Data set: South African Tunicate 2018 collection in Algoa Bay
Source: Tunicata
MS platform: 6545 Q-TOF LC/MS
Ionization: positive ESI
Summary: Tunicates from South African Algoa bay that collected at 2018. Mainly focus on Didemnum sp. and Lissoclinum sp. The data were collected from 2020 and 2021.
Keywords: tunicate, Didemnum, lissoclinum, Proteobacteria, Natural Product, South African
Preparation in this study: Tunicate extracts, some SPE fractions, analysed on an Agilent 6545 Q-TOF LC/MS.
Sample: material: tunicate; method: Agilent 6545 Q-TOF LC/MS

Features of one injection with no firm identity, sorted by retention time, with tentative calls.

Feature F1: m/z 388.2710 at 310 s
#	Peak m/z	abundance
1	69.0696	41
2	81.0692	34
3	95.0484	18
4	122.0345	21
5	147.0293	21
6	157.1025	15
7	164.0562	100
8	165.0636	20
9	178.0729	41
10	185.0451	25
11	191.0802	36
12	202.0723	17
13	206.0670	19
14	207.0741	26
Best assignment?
Low-mass fragments fit 122.0345 C5H4N3O+, 81.0692 C6H9+, 69.0696 C5H9+. Ranked ion formulas (unconfirmed): C21H34N5O2+ (92% of fragment height).

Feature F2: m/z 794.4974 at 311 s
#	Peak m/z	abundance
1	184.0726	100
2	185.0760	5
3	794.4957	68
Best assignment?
A weak lead: PS 37:6, C43H72NO10P, [M+H]+.

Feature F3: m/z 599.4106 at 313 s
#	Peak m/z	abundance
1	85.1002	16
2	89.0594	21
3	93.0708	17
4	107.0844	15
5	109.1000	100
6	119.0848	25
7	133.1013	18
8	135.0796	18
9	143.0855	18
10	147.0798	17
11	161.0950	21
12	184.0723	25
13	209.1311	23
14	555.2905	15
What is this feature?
Low-mass fragments fit 143.0855 C11H11+, 133.1013 C10H13+, 119.0848 C9H11+, 89.0594 C4H9O2+, 85.1002 C6H13+. Commonly read as 89.0594 (polyethylene glycol unit), though other structures fit.

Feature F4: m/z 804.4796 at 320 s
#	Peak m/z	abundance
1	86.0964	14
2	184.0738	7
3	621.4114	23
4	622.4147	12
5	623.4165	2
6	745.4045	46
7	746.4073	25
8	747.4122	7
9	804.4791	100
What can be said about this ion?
Tentative composition C42H72NNaO10P+.
Possible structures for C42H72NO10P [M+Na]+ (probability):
CCCCC=CCCCCCCCC(=O)OC(COC(=O)CCCC=CCC1C=CC(=O)C1C=CC(O)CCCCC)COP(=O)([O-])OCC[N+](C)(C)C, p=0.17
CCCCC=CCCCCCCCC(=O)OCC(COP(=O)([O-])OCC[N+](C)(C)C)OC(=O)CCCC=CCC1C=CC(=O)C1C=CC(O)CCCCC, p=0.17
CCCCCC=CCC1OC1C=C1C(=O)C=CC1CCCC(=O)OC(COC(=O)CCCCCCCCCCCCC)COP(=O)([O-])OCC[N+](C)(C)C, p=0.04
none of these, p=0.62
Fragment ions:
86.0964 = C5H12N+
745.4045 = C39H63NaO10P+ (loss of C3H9N)
804.4791 = C42H72NNaO10P+ (precursor)

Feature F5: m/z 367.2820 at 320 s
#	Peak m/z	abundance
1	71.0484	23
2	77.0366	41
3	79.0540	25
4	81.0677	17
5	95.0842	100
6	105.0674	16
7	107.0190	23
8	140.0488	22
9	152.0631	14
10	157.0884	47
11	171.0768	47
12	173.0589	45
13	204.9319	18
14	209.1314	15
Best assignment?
Low-mass fragments fit 79.0540 C6H7+.

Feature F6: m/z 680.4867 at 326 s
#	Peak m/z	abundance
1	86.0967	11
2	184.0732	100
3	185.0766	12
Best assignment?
Tentative composition C35H71NO9P+. Likely class: Glycerophospholipids.
Fragment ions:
86.0967 = C5H12N+

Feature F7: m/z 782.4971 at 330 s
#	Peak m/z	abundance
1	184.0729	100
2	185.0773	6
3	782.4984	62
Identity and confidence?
Tentative composition C42H73NO10P+.

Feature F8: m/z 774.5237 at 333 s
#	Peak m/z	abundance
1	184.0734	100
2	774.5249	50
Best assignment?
A weak lead: PS 35:2, C41H76NO10P, [M+H]+.

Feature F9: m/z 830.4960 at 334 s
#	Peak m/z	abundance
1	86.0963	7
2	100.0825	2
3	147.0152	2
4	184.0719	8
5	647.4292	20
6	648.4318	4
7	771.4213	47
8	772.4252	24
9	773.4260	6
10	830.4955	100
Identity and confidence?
Tentative composition C44H74NNaO10P+. Likely class: Glycerophospholipids.
Fragment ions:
86.0963 = C5H12N+
771.4213 = C41H65NaO10P+ (loss of C3H9N)
772.4252 = C41H66NaO10P+•
830.4955 = C44H74NNaO10P+ (precursor)

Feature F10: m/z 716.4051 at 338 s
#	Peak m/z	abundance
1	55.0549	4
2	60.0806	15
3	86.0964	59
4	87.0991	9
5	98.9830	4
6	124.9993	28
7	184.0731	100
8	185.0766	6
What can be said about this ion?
Low-mass fragments fit 86.0964 C5H12N+, 60.0806 C3H10N+.

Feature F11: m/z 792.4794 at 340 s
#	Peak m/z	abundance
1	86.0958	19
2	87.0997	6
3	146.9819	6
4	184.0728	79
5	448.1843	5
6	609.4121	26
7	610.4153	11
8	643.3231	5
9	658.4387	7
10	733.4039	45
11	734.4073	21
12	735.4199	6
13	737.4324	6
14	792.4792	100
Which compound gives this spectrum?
Mass differences fit C3H9N to 733.4039. Low-mass fragments fit 86.0958 C5H12N+.

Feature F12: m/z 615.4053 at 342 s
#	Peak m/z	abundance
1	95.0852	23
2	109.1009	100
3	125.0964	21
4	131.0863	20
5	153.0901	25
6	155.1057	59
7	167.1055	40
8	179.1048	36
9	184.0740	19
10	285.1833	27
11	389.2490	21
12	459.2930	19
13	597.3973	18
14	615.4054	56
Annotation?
Low-mass fragments fit 131.0863 C10H11+, 125.0964 C8H13O+, 109.1009 C8H13+, 95.0852 C7H11+.

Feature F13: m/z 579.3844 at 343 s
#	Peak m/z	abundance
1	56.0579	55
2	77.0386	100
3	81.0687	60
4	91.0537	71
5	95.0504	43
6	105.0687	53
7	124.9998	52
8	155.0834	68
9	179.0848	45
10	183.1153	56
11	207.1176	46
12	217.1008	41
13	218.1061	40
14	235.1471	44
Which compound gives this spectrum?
Low-mass fragments fit 91.0537 C7H7+, 77.0386 C6H5+. Commonly read as 91.0537 (benzyl or tropylium), though other structures fit.

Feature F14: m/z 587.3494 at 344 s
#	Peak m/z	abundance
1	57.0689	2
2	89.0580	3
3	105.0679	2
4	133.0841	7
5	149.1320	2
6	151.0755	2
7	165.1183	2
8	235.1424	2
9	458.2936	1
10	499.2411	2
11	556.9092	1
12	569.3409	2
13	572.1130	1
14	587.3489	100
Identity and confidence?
Tentative composition C36H47N2O5+. This scan alone may not settle the call.

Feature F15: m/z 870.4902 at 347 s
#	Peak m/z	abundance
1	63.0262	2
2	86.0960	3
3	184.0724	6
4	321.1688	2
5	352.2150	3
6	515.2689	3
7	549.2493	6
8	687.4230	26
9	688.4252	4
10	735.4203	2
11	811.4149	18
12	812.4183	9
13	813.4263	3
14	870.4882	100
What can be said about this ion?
Tentative composition C46H74NNaO11P+.
Fragment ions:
86.0960 = C5H12N+
515.2689 = C31H41NaO3P+
549.2493 = C28H40NO8P+•
811.4149 = C43H65NaO11P+ (loss of C3H9N)
813.4263 = C43H67NaO11P+ (loss of C3H7N)
870.4882 = C46H74NNaO11P+ (precursor)

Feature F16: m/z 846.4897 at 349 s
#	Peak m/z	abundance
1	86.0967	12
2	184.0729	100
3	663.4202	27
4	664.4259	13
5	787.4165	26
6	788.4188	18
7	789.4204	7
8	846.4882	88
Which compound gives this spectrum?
Mass differences fit C3H9N to 787.4165. Low-mass fragments fit 86.0967 C5H12N+.

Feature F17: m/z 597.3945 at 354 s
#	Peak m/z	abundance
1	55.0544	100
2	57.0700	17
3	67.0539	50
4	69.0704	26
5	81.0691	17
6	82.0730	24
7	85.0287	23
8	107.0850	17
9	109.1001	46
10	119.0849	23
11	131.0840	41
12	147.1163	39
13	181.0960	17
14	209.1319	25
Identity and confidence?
Low-mass fragments fit 147.1163 C11H15+, 119.0849 C9H11+, 107.0850 C8H11+, 85.0287 C4H5O2+, 81.0691 C6H9+, 69.0704 C5H9+, 67.0539 C5H7+, 57.0700 C4H9+, 55.0544 C4H7+.

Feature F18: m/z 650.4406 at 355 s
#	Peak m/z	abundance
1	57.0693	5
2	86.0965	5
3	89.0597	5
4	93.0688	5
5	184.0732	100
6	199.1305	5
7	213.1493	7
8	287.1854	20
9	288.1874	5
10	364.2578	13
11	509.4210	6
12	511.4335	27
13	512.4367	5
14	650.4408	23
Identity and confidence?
Tentative composition C33H65NO9P+. Likely class: Glycerophospholipids.
Fragment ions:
57.0693 = C4H9+
86.0965 = C5H12N+
93.0688 = C7H9+
213.1493 = C12H21O3+
287.1854 = C15H27O5+
509.4210 = C31H57O5+ (loss of C2H8NO4P)
511.4335 = C31H59O5+ (loss of C2H6NO4P)
650.4408 = C33H65NO9P+ (precursor)

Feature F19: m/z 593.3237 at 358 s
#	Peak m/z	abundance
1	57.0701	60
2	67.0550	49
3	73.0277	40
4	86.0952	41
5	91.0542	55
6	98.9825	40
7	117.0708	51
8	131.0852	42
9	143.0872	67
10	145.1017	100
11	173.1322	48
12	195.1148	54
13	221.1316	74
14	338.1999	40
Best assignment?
Low-mass fragments fit 173.1322 C13H17+, 145.1017 C11H13+, 131.0852 C10H11+, 91.0542 C7H7+, 73.0277 C3H5O2+, 67.0550 C5H7+, 57.0701 C4H9+. Commonly read as 91.0542 (benzyl or tropylium), though other structures fit.

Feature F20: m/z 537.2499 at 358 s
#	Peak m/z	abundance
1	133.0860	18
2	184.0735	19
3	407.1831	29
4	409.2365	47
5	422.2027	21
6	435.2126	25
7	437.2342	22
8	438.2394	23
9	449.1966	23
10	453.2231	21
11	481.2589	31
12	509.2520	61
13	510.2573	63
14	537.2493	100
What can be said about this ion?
Low-mass fragments fit 133.0860 C6H13O3+. Commonly read as 133.0860 (polyethylene glycol unit), though other structures fit.

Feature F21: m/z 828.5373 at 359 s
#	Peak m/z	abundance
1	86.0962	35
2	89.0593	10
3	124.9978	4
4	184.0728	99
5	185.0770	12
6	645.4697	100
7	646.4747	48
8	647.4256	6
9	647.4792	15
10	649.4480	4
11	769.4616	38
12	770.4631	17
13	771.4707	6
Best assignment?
Tentative composition C42H80NNaO11P+. Likely class: Glycerophospholipids. This ion alone may not settle the call.
Fragment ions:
86.0962 = C5H12N+
769.4616 = C39H71NaO11P+ (loss of C3H9N)

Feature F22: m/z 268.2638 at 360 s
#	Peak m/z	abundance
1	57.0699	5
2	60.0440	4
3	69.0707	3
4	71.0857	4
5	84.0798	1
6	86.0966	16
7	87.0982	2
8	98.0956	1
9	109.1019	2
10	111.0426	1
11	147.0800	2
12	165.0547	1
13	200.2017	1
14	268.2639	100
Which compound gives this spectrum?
C17H34NO+; most likely C17H33NO as [M+H]+. No structure assigned.
Fragment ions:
57.0699 = C4H9+
60.0440 = C2H6NO+
69.0707 = C5H9+ (loss of C12H25NO)
71.0857 = C5H11+ (loss of C12H23NO)
84.0798 = C5H10N+ (loss of C12H24O)
86.0966 = C5H12N+ (loss of C12H22O)
98.0956 = C6H12N+ (loss of C11H22O)
109.1019 = C8H13+ (loss of C9H21NO)
200.2017 = C12H26NO+ (loss of C5H8)
268.2639 = C17H34NO+ (precursor)

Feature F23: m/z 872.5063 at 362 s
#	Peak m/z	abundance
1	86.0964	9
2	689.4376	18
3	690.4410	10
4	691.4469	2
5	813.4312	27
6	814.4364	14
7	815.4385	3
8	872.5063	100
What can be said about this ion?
Tentative composition C46H76NNaO11P+.
Fragment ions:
86.0964 = C5H12N+
813.4312 = C43H67NaO11P+ (loss of C3H9N)
814.4364 = C43H68NaO11P+•
872.5063 = C46H76NNaO11P+ (precursor)

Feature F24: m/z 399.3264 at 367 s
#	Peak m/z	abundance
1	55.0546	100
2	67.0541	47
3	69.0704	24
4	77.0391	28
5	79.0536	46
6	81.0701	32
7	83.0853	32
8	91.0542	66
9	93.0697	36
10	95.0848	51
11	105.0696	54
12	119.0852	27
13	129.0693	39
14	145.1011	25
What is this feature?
Tentative composition C27H43O2+.
Fragment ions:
55.0546 = C4H7+
67.0541 = C5H7+
69.0704 = C5H9+
77.0391 = C6H5+
79.0536 = C6H7+
81.0701 = C6H9+
83.0853 = C6H11+
91.0542 = C7H7+
93.0697 = C7H9+
95.0848 = C7H11+
105.0696 = C8H9+
119.0852 = C9H11+
129.0693 = C10H9+
145.1011 = C11H13+

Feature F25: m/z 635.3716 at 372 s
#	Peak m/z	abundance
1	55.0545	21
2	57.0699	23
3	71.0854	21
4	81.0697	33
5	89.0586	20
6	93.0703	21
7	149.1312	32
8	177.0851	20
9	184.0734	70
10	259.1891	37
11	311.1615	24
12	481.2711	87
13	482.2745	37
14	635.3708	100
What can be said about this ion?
Low-mass fragments fit 93.0703 C7H9+, 81.0697 C6H9+, 71.0854 C5H11+, 57.0699 C4H9+, 55.0545 C4H7+.

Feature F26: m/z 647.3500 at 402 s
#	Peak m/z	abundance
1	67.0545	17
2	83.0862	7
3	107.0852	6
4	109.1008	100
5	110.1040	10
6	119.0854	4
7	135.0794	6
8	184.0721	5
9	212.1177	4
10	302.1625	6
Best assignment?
Low-mass fragments fit 109.1008 C8H13+, 107.0852 C8H11+, 83.0862 C6H11+, 67.0545 C5H7+.

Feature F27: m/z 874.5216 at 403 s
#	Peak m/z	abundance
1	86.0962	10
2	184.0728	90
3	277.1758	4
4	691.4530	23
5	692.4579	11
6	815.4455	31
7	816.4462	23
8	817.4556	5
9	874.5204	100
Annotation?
Tentative composition C46H78NNaO11P+. This ion alone may not settle the call.
Fragment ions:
86.0962 = C5H12N+
277.1758 = C15H26NaO3+
815.4455 = C43H69NaO11P+ (loss of C3H9N)
816.4462 = C42H68NNaO11P+ (loss of C4H10)
874.5204 = C46H78NNaO11P+ (precursor)

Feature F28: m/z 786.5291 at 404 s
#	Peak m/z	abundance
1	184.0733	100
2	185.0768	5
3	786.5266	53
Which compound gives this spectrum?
Tentative composition C42H77NO10P+. Likely class: Glycerophospholipids.

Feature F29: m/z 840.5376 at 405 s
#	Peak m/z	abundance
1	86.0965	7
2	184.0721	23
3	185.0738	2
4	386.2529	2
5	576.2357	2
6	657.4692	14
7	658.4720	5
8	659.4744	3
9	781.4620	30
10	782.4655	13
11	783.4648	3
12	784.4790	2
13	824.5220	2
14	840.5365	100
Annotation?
Tentative composition C43H80NNaO11P+. Likely class: Glycerophospholipids.
Fragment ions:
86.0965 = C5H12N+
781.4620 = C40H71NaO11P+ (loss of C3H9N)
840.5365 = C43H80NNaO11P+ (precursor)
